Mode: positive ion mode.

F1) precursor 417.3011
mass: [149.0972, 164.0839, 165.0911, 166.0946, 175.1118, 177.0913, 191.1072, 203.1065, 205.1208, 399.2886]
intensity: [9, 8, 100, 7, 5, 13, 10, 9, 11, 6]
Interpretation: C26H41O4+; most likely C26H40O4 as [M+H]+. No structure assigned. Observed at 10.3 min.
Assigned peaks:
  399.2886: C26H39O3+ loss of H2O
  203.1065: C13H15O2+
  191.1072: C12H15O2+
  177.0913: C11H13O2+
  175.1118: C12H15O+
  165.0911: C10H13O2+
  149.0972: C10H13O+

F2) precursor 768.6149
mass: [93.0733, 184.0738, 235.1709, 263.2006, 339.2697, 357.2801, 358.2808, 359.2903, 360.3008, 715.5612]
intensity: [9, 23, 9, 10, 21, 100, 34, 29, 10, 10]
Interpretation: Ion formula probably C48H82NO6+. Observed at 15.2 min.
Assigned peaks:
  715.5612: C48H75O4+ loss of 2 H2O + NH3
  357.2801: C24H37O2+
  339.2697: C24H35O+
  263.2006: C17H27O2+
  235.1709: C15H23O2+

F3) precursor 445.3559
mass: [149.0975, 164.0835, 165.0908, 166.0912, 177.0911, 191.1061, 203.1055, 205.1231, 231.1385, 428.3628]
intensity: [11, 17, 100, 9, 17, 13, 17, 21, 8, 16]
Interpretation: Small ions: 149.0975 C10H13O+. Observed at 13.0 min.

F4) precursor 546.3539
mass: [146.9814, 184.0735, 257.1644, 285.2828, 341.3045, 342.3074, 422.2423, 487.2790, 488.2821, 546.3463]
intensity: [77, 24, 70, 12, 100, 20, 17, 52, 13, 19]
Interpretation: A weak lead: LPC 20:3, C28H52NO7P, [M+H]+. Observed at 8.2 min.
Assigned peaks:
  487.2790: C25H44O7P+ loss of C3H9N
  341.3045: C21H41O3+
  184.0735: C5H15NO4P+

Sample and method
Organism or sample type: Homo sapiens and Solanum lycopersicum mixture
Mass spectrometer: maXis
Study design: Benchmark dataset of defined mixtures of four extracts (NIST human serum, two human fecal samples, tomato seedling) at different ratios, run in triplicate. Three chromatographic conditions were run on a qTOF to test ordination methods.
Serum percent: 75
Extract: 70/30 methanol/water, SPE Oasis HLB
Material: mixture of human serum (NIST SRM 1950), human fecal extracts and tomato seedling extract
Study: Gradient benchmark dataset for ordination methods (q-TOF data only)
